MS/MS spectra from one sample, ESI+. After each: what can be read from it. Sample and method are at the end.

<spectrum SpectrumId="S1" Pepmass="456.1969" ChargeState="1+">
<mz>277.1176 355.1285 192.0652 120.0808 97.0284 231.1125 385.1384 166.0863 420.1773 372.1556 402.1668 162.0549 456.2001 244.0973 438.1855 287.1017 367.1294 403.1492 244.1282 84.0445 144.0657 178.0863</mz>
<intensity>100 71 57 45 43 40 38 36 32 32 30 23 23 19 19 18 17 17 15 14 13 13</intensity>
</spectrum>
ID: Likely metal adduct ion. Elutes at 0.9 min.

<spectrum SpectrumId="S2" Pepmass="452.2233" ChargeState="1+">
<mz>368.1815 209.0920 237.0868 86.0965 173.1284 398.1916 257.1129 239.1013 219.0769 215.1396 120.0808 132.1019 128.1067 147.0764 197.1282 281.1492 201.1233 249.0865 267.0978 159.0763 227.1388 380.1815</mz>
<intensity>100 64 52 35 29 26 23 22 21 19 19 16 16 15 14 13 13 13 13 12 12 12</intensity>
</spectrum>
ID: Ion formula probably C18H34N3O10+. A better scan would help confirm this. Elutes at 0.9 min.
Assigned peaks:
  398.1916 C18H28N3O7+ (loss of 3 H2O)
  380.1815 C18H26N3O6+ (loss of H8O4)
  368.1815 C17H26N3O6+ (loss of CH8O4)
  257.1129 C11H17N2O5+ (loss of C7H17NO5)
  239.1013 C11H15N2O4+
  237.0868 C11H13N2O4+
  227.1388 C11H19N2O3+
  219.0769 C11H11N2O3+
  215.1396 C10H19N2O3+
  209.0920 C10H13N2O3+
  201.1233 C9H17N2O3+
  197.1282 C10H17N2O2+
  173.1284 C8H17N2O2+
  159.0763 C6H11N2O3+
  147.0764 C5H11N2O3+
  132.1019 C6H14NO2+
  128.1067 C7H14NO+
  120.0808 C8H10N+
  86.0965 C5H12N+

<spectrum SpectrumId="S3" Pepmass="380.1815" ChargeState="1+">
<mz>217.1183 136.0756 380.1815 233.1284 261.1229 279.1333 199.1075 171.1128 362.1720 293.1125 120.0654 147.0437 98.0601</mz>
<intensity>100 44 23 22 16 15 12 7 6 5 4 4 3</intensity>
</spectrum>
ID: Likely Tyr-Pro-Thr, CC(O)C(NC(=O)C1CCCN1C(=O)C(N)Cc1ccc(O)cc1)C(=O)O or a close isomer (C18H25N3O6, [M+H]+). Elutes at 0.9 min.
Assigned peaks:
  380.1815 precursor
  362.1720 C18H24N3O5+ (loss of H2O)
  293.1125 C14H17N2O5+ (loss of C4H9NO)
  279.1333 C14H19N2O4+ (loss of C4H7NO2)
  261.1229 C14H17N2O3+ (loss of C4H9NO3)
  233.1284 C13H17N2O2+ (loss of C5H9NO4)
  217.1183 C9H17N2O4+ (loss of C9H9NO2)
  199.1075 C9H15N2O3+ (loss of C9H11NO3)
  171.1128 C8H15N2O2+
  136.0756 C8H10NO+
Chance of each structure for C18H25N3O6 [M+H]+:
  Tyr-Pro-Thr, CC(O)C(NC(=O)C1CCCN1C(=O)C(N)Cc1ccc(O)cc1)C(=O)O, p=0.73
  something else, p=0.27

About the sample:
Organism or sample type: Zea mays, Bacillus subtilis
Mass spectrometer: Q-Exactive
Preparation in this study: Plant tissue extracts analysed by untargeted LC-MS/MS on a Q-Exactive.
Material: seed
Time: time point T1
Dataset: Corn Time Laps II
MassIVE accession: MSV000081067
